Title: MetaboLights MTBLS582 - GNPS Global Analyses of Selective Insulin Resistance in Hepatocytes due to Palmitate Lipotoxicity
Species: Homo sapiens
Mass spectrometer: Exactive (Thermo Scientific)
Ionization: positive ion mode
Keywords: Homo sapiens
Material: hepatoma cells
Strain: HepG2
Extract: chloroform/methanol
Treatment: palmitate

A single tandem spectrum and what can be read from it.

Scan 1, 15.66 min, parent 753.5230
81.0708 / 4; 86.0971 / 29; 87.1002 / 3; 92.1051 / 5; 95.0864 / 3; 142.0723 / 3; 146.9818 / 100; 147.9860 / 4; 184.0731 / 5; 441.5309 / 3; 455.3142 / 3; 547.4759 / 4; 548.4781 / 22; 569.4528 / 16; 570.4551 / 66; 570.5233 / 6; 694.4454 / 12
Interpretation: A weak lead: PC 32:2, C40H76NO8P, [M+Na]+. The selected precursor is its M+1 isotope peak.
